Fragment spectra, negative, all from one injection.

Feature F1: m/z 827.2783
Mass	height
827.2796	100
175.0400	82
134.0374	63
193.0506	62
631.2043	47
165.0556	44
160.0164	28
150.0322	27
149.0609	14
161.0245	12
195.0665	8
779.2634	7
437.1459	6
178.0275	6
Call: Ion C41H47O18-, likely [M-H]- of C41H48O18; structure open. (p = 0.81). CE 27.5.
Annotated peaks: 134.0374: C8H6O2-•; 149.0609: C9H9O2-; 150.0322: C8H6O3-•; 161.0245: C9H5O3-; 165.0556: C9H9O3-; 175.0400: C10H7O3-; 193.0506: C10H9O4-; 195.0665: C10H11O4-; 437.1459: C21H25O10-; 631.2043: C31H35O14- (loss of C10H12O4); 827.2796: precursor

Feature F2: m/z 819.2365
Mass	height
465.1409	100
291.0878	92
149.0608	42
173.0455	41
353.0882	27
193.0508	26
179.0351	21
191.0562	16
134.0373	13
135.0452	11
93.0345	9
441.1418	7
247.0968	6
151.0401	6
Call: Best ion formula, uncertain: C38H43O20-. (p = 0.66). CE 27.5.
Annotated peaks: 93.0345: C6H5O-; 134.0373: C8H6O2-•; 135.0452: C8H7O2-; 149.0608: C9H9O2-; 151.0401: C8H7O3-; 173.0455: C7H9O5-; 179.0351: C9H7O4-; 191.0562: C7H11O6-; 193.0508: C10H9O4-; 247.0968: C14H15O4-; 291.0878: C15H15O6-; 353.0882: C16H17O9-; 441.1418: C20H25O11-; 465.1409: C22H25O11-

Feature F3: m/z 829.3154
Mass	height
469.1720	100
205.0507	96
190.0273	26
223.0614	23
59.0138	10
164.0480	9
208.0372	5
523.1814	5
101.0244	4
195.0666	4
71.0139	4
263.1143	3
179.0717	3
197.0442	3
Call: Best ion formula, uncertain: C38H53O20-. (p = 0.75). CE 27.5.
Annotated peaks: 59.0138: C2H3O2-; 101.0244: C4H5O3-; 190.0273: C10H6O4-•; 205.0507: C11H9O4-; 223.0614: C11H11O5-; 469.1720: C22H29O11-; 523.1814: C25H31O12-

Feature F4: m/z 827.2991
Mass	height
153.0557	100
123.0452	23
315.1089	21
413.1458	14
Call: Best ion formula, uncertain: C38H51O20-. (p = 0.51). CE 27.5.
Annotated peaks: 123.0452: C7H7O2-; 153.0557: C8H9O3-; 315.1089: C14H19O8-; 413.1458: C19H25O10-

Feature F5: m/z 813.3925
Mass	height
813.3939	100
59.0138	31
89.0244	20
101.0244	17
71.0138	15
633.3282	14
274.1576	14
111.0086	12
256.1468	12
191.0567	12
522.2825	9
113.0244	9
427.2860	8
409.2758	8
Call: Ion C40H61O17-, likely [M-H]- of C40H62O17; structure open. (p = 0.76). CE 27.5.
Annotated peaks: 59.0138: C2H3O2-; 71.0138: C3H3O2-; 89.0244: C3H5O3-; 101.0244: C4H5O3-; 111.0086: C5H3O3-; 113.0244: C5H5O3-; 191.0567: C7H11O6-; 256.1468: C17H20O2-•; 274.1576: C17H22O3-•; 409.2758: C27H37O3-; 427.2860: C27H39O4-; 522.2825: C28H42O9-•; 633.3282: C34H49O11- (loss of C6H12O6); 813.3939: precursor

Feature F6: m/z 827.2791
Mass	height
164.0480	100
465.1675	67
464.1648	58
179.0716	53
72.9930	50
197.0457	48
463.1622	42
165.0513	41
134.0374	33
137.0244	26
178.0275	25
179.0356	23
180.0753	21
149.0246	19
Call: Fragments with one fitting formula: 72.9930 C2HO3-. CE 27.5.

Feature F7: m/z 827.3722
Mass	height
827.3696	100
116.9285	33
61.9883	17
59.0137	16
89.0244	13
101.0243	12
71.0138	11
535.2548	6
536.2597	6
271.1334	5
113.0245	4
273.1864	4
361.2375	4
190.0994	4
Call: Fragments with one fitting formula: 113.0245 C5H5O3-, 101.0243 C4H5O3-, 89.0244 C3H5O3-, 71.0138 C3H3O2-, 59.0137 C2H3O2-. CE 27.5.

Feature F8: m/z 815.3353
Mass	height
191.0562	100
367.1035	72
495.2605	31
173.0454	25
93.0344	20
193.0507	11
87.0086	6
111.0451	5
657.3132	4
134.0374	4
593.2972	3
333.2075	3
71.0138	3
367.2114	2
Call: Fragments with one fitting formula: 111.0451 C6H7O2-, 93.0344 C6H5O-, 87.0086 C3H3O3-. CE 27.5.

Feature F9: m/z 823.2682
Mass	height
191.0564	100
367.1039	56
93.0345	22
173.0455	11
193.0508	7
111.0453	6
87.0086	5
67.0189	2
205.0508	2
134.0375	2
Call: Fragments with one fitting formula: 111.0453 C6H7O2-, 93.0345 C6H5O-. CE 27.5.

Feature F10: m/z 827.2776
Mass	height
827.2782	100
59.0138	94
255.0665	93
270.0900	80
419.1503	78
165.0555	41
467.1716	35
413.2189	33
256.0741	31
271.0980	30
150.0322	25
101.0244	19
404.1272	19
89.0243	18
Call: Fragments with one fitting formula: 101.0244 C4H5O3-, 89.0243 C3H5O3-, 59.0138 C2H3O2-. CE 27.5.

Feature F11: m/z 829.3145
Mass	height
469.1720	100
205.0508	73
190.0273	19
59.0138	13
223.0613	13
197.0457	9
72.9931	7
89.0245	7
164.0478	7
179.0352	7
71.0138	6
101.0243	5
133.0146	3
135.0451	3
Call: Best ion formula, uncertain: C38H53O20-. (p = 0.75). CE 27.5.
Annotated peaks: 59.0138: C2H3O2-; 71.0138: C3H3O2-; 72.9931: C2HO3-; 89.0245: C3H5O3-; 101.0243: C4H5O3-; 179.0352: C9H7O4-; 190.0273: C10H6O4-•; 197.0457: C9H9O5-; 205.0508: C11H9O4-; 223.0613: C11H11O5-; 469.1720: C22H29O11-

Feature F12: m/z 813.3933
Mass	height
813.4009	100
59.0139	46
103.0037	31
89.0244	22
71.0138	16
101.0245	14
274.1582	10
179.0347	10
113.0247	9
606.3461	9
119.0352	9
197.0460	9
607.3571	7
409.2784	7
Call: Fragments with one fitting formula: 119.0352 C4H7O4-, 113.0247 C5H5O3-, 103.0037 C3H3O4-, 101.0245 C4H5O3-, 89.0244 C3H5O3-, 71.0138 C3H3O2-, 59.0139 C2H3O2-. CE 27.5.

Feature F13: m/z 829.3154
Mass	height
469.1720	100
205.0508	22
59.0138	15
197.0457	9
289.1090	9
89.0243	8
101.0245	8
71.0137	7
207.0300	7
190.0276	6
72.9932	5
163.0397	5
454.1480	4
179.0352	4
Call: Best ion formula, uncertain: C38H53O20-. (p = 0.75). CE 27.5.
Annotated peaks: 59.0138: C2H3O2-; 71.0137: C3H3O2-; 72.9932: C2HO3-; 89.0243: C3H5O3-; 101.0245: C4H5O3-; 163.0397: C9H7O3-; 179.0352: C9H7O4-; 197.0457: C9H9O5-; 205.0508: C11H9O4-; 207.0300: C10H7O5-; 289.1090: C16H17O5-; 469.1720: C22H29O11-

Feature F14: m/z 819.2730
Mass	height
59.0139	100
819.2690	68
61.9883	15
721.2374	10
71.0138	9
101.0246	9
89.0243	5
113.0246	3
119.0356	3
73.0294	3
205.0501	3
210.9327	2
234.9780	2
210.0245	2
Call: Fragments with one fitting formula: 101.0246 C4H5O3-, 71.0138 C3H3O2-, 59.0139 C2H3O2-. CE 27.5.

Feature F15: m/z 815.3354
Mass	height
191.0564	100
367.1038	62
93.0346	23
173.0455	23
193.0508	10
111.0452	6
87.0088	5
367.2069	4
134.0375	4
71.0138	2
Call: Fragments with one fitting formula: 111.0452 C6H7O2-, 93.0346 C6H5O-. CE 27.5.

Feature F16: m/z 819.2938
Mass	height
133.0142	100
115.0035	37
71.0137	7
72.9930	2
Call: Fragments with one fitting formula: 115.0035 C4H3O4-, 71.0137 C3H3O2-. CE 27.5.

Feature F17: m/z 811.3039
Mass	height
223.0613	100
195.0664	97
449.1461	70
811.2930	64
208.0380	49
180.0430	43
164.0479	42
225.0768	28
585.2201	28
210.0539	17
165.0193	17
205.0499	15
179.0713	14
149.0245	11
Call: Best ion formula, uncertain: C38H51O19-. (p = 0.81). CE 27.5.
Annotated peaks: 149.0245: C8H5O3-; 164.0479: C9H8O3-•; 165.0193: C8H5O4-; 179.0713: C10H11O3-; 180.0430: C9H8O4-•; 195.0664: C10H11O4-; 205.0499: C11H9O4-; 208.0380: C10H8O5-•; 210.0539: C10H10O5-•; 223.0613: C11H11O5-; 225.0768: C11H13O5-; 449.1461: C22H25O10-; 585.2201: C27H37O14-

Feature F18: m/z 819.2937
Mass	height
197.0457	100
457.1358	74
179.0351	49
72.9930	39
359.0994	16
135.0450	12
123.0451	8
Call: Fragments with one fitting formula: 123.0451 C7H7O2-, 72.9930 C2HO3-. CE 27.5.

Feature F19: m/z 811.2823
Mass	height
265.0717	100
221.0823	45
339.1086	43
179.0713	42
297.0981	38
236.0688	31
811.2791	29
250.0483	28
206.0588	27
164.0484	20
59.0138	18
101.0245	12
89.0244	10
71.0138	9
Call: Fragments with one fitting formula: 101.0245 C4H5O3-, 89.0244 C3H5O3-, 71.0138 C3H3O2-, 59.0138 C2H3O2-. CE 27.5.

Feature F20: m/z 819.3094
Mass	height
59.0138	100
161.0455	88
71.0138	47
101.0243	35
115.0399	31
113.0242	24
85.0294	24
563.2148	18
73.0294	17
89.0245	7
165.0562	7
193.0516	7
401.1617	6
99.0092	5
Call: Best ion formula, uncertain: C40H51O18-. (p = 0.60). CE 27.5.
Annotated peaks: 59.0138: C2H3O2-; 71.0138: C3H3O2-; 73.0294: C3H5O2-; 85.0294: C4H5O2-; 89.0245: C3H5O3-; 99.0092: C4H3O3-; 101.0243: C4H5O3-; 113.0242: C5H5O3-; 115.0399: C5H7O3-; 161.0455: C6H9O5-; 165.0562: C9H9O3-; 193.0516: C10H9O4-; 401.1617: C22H25O7-; 563.2148: C28H35O12-

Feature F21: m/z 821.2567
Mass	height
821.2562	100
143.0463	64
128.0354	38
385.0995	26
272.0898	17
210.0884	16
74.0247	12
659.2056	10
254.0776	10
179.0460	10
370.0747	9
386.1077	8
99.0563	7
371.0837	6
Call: Neutral losses: C6H10O5 to 659.2056. Fragments with one fitting formula: 143.0463 C5H7N2O3-, 128.0354 C5H6NO3-, 99.0563 C4H7N2O-, 74.0247 C2H4NO2-. CE 27.5.

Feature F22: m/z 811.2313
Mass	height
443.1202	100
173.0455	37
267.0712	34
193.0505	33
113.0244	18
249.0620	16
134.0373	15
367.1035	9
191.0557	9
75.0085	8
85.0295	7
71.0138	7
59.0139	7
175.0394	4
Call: Ion C36H43O21-, likely [M-H]- of C36H44O21; structure open. (p = 0.84). CE 27.5.
Annotated peaks: 59.0139: C2H3O2-; 71.0138: C3H3O2-; 75.0085: C2H3O3-; 85.0295: C4H5O2-; 113.0244: C5H5O3-; 134.0373: C8H6O2-•; 173.0455: C7H9O5-; 175.0394: C10H7O3-; 191.0557: C7H11O6-; 193.0505: C10H9O4-; 249.0620: C9H13O8-; 367.1035: C17H19O9-; 443.1202: C19H23O12-

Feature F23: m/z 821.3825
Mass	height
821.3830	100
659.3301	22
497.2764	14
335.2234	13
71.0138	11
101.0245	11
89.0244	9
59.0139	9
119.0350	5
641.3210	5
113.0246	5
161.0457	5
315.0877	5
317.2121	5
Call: Tentatively CC1(C(=O)O)CCCC2(C)C3CCC4(OC5OC(CO)C(O)C(OC6OC(CO)C(O)C(O)C6O)C5OC5OC(CO)C(O)C(O)C5O)CC3(CCC12)CC4(C)O or a related isomer (C38H62O19, [M-H]-). (p = 0.51). CE 27.5.
Annotated peaks: 59.0139: C2H3O2-; 71.0138: C3H3O2-; 89.0244: C3H5O3-; 101.0245: C4H5O3-; 113.0246: C5H5O3-; 119.0350: C4H7O4-; 161.0457: C6H9O5-; 315.0877: C17H15O6-; 317.2121: C20H29O3-; 335.2234: C20H31O4-; 497.2764: C26H41O9-; 641.3210: C32H49O13- (loss of C6H12O6); 659.3301: C32H51O14- (loss of C6H10O5); 821.3830: precursor

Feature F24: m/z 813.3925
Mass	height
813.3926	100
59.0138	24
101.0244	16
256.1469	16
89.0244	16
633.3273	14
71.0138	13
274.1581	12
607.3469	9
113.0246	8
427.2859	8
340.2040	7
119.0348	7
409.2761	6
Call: Ion C40H61O17-, likely [M-H]- of C40H62O17; structure open. (p = 0.78). CE 27.5.
Annotated peaks: 59.0138: C2H3O2-; 71.0138: C3H3O2-; 89.0244: C3H5O3-; 101.0244: C4H5O3-; 113.0246: C5H5O3-; 119.0348: C4H7O4-; 256.1469: C17H20O2-•; 274.1581: C17H22O3-•; 340.2040: C22H28O3-•; 409.2761: C27H37O3-; 427.2859: C27H39O4-; 607.3469: C33H51O10-; 633.3273: C34H49O11- (loss of C6H12O6); 813.3926: precursor

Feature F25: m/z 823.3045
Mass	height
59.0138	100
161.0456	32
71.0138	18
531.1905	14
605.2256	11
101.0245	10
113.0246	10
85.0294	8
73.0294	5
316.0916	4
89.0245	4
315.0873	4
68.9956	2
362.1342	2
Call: Best ion formula, uncertain: C39H51O19-. (p = 0.84). CE 27.5.
Annotated peaks: 59.0138: C2H3O2-; 71.0138: C3H3O2-; 73.0294: C3H5O2-; 85.0294: C4H5O2-; 101.0245: C4H5O3-; 113.0246: C5H5O3-; 161.0456: C6H9O5-; 605.2256: C30H37O13-

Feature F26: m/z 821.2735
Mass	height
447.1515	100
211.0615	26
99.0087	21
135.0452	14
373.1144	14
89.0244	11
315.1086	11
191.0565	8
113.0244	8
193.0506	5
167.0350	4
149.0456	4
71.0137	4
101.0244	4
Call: Fragments with one fitting formula: 113.0244 C5H5O3-, 99.0087 C4H3O3-, 89.0244 C3H5O3-. CE 27.5.

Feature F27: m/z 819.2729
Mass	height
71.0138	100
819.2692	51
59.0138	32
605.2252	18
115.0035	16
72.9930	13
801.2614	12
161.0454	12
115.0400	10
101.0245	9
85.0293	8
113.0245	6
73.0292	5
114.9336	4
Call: Neutral losses: H2O to 801.2614. Fragments with one fitting formula: 115.0400 C5H7O3-, 115.0035 C4H3O4-, 113.0245 C5H5O3-, 101.0245 C4H5O3-, 85.0293 C4H5O2-, 72.9930 C2HO3-, 71.0138 C3H3O2-, 59.0138 C2H3O2-. CE 27.5.

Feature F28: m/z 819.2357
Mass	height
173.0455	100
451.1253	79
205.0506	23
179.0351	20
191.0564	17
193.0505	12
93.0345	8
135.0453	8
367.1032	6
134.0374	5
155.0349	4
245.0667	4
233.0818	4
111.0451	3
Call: Best ion formula, uncertain: C38H43O20-. (p = 0.81). CE 27.5.
Annotated peaks: 93.0345: C6H5O-; 135.0453: C8H7O2-; 155.0349: C7H7O4-; 173.0455: C7H9O5-; 179.0351: C9H7O4-; 191.0564: C7H11O6-; 193.0505: C10H9O4-; 205.0506: C11H9O4-; 245.0667: C10H13O7-; 367.1032: C17H19O9-; 451.1253: C21H23O11-

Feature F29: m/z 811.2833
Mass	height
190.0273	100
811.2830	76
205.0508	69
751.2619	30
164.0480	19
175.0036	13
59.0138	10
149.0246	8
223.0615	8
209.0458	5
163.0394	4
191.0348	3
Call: Best ion formula, uncertain: C41H47O17-. (p = 0.78). CE 27.5.
Annotated peaks: 59.0138: C2H3O2-; 149.0246: C8H5O3-; 164.0480: C9H8O3-•; 190.0273: C10H6O4-•; 205.0508: C11H9O4-; 209.0458: C10H9O5-; 223.0615: C11H11O5-; 751.2619: C39H43O15- (loss of C2H4O2); 811.2830: precursor

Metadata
Organism listed for the study: Coptis chinensis
Acquired on: Q Exactive
Project: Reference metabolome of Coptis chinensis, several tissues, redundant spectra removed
